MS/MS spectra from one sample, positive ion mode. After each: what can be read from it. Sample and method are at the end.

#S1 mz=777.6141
strong (>30%): 386.2784 385.2751 [C18H42O6P+] 184.0742 [C5H15NO4P+]
medium (5-30%): 777.6148 [C42H86N2O8P+ (precursor)] 393.2970 392.2936 294.3166 186.0785 185.0776 119.0862 [C9H11+] 95.0864 [C7H11+] 93.0708 [C7H9+] 91.0551 [C7H7+] 81.0708 [C6H9+] 79.0552 [C6H7+]
weak (<5%): 636.5461 308.3037 307.3005 295.3196 159.1172 147.1174 145.1019 135.1174 133.1019 131.0862 [C10H11+] 125.0005 121.1020 117.0705 109.1020 107.0864 [C8H11+] 105.0707 [C8H9+] 97.0656 86.0973 [C5H12N+]
Call: Tentatively the lipid PC 34:1 (C42H82NO8P, [M+NH4]+). Another ion of the same compound would help confirm this. The spectrum may be mixed. RT 645 s. Energy setting: 25.

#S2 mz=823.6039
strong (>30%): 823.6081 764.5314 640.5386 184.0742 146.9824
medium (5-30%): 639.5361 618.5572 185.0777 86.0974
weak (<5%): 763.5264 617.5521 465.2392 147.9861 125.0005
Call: Probably PE 42:5, C47H84NO8P, as [M+H]+. What was isolated is the M+1 isotope of that ion. The spectrum may be mixed. RT 660 s. Energy setting: 25.

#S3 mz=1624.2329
strong (>30%): 184.0739 [C5H15NO4P+]
medium (5-30%): 812.6187
weak (<5%): 813.6222 125.0004 86.0973 [C5H12N+]
Call: Probably PC 38:3, C46H86NO8P, as [2M+H]+. Another ion of the same compound would help confirm this. RT 644 s. Energy setting: 25.

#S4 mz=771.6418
strong (>30%): 184.0742 [C5H15NO4P+]
medium (5-30%): 630.5503 342.3097
weak (<5%): 629.5463 628.5410 343.3124 [C23H39N2+] 341.3059 146.9825 125.0004 95.0863 86.0974 [C5H12N+]
Call: Tentatively the lipid SM 39:2;O2 (C44H87N2O6P, [M+H]+). The spectrum may be mixed. RT 642 s. Energy setting: 25.

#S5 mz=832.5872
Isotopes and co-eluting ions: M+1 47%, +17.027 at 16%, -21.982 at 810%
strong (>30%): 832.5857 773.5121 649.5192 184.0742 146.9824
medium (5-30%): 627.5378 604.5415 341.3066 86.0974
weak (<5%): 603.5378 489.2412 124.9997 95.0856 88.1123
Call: Composition C46H84NNaO8P+; not identified further. RT 652 s. Energy setting: 25.

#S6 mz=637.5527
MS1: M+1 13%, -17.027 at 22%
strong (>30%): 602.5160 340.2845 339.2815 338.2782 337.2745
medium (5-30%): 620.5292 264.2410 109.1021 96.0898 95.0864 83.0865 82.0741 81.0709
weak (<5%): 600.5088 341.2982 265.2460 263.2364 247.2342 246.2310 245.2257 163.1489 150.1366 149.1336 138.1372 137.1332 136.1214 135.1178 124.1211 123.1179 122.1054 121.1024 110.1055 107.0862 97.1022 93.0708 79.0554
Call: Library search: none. No confident formula. Neutral losses: NH3 to 620.5292, H2O + NH3 to 602.5160. By mass alone: 109.1021 C8H13+, 95.0864 C7H11+, 83.0865 C6H11+, 81.0709 C6H9+. RT 639 s. Energy setting: 25.

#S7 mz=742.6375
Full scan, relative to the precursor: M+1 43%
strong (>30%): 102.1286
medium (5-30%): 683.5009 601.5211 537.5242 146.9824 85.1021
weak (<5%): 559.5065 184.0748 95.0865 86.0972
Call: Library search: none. No confident formula. By mass alone: 102.1286 C6H16N+, 85.1021 C6H13+. RT 656 s. Energy setting: 25.

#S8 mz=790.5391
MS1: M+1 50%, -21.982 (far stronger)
strong (>30%): 649.5195 [C41H70NaO4+] 184.0742
medium (5-30%): 747.4967 [C41H73NaO8P+ loss of C2H5N] 627.5375 164.0090 [C2H8NNaO4P+] 120.9669
weak (<5%): 605.5540 341.3061 86.0973 [C5H12N+]
Call: Tentative composition C43H78NNaO8P+. This scan alone may not settle the call. RT 641 s. Energy setting: 25.

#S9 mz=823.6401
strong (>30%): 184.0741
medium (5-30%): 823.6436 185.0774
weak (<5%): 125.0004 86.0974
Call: Lipid PC O-40:5 (C48H88NO7P, [M+H]+); chains and positions are not fixed. What was isolated is the M+1 isotope of that ion. RT 639 s. Energy setting: 25.

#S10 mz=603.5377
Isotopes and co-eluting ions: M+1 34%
strong (>30%): 603.5363 [C39H71O4+ (precursor)] 95.0864 [C7H11+] 81.0708 [C6H9+]
medium (5-30%): 267.2690 263.2378 137.1331 [C10H17+] 123.1175 [C9H15+] 121.1019 111.1176 [C8H15+] 109.1019 [C8H13+] 97.1020 [C7H13+] 93.0707 [C7H9+] 85.1021 [C6H13+] 83.0864 [C6H11+]
weak (<5%): 319.2642 249.2587 245.2271 189.1645 175.1488 [C13H19+] 163.1487 [C12H19+] 161.1331 [C12H17+] 153.1281 [C10H17O+] 151.1488 [C11H19+] 150.8771 149.1331 [C11H17+] 147.1174 [C11H15+] 135.1174 [C10H15+] 133.1018 [C10H13+] 125.1331 119.0862 [C9H11+] 107.0863 [C8H11+] 105.0707 [C8H9+] 99.0813 [C6H11O+] 97.0657 91.0551 [C7H7+] 79.0552 [C6H7+]
Call: Ion C39H71O4+, likely [M+H-H2O]+ of C39H72O5; structure open. Class: Glycerolipids. RT 646 s. Energy setting: 25.

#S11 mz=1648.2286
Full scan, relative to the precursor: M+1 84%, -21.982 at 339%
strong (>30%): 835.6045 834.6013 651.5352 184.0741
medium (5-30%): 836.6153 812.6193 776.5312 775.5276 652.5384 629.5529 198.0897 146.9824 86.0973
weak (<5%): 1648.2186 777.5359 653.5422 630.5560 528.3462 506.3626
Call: Composition C94H173N2O16P2+; not identified further. Another ion of the same compound would help confirm this. Much of the strong signal is not assigned to this ion. RT 643 s. Energy setting: 25.

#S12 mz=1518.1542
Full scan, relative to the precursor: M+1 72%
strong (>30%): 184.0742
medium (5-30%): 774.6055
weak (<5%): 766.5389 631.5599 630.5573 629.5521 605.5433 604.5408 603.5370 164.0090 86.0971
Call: Lipid PC 33:0 (C41H82NO8P, [2M+Na]+); chains and positions are not fixed. Another ion of the same compound would help confirm this. RT 648 s. Energy setting: 25.

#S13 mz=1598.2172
strong (>30%): 184.0742
medium (5-30%): 812.6203 786.6038
weak (<5%): 1598.2147 [C88H172N2NaO16P2+ (precursor)] 185.0774 125.0006 86.0974 [C5H12N+]
Call: Probably PC 36:1, C44H86NO8P, as [2M+Na]+. Another ion of the same compound would help confirm this. RT 646 s. Energy setting: 25.

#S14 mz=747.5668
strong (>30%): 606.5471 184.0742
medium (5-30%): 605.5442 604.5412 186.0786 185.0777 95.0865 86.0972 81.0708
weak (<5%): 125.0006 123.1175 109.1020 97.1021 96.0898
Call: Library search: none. No confident formula. By mass alone: 95.0865 C7H11+, 86.0972 C5H12N+, 81.0708 C6H9+. RT 645 s. Energy setting: 25.

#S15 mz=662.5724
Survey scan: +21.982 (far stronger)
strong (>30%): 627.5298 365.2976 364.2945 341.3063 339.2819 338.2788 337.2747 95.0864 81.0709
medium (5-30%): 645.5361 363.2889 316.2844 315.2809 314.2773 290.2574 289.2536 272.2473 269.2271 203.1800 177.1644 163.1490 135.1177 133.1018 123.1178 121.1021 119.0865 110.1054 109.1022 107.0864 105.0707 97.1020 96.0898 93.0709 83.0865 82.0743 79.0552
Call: Composition C41H76NO5+; not identified further. This scan alone may not settle the call. RT 656 s. Energy setting: 25.

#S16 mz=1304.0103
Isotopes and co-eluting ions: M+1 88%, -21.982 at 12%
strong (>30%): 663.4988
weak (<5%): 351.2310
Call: Composition C82H136NaO10+; not identified further. Another ion of the same compound would help confirm this. Much of the strong signal is not assigned to this ion. RT 655 s. Energy setting: 25.

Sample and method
Instrument: Thermo Q Exactive Plus Orbitrap
Run type: pooled QC
Method: positive mode, reversed phase C18
Run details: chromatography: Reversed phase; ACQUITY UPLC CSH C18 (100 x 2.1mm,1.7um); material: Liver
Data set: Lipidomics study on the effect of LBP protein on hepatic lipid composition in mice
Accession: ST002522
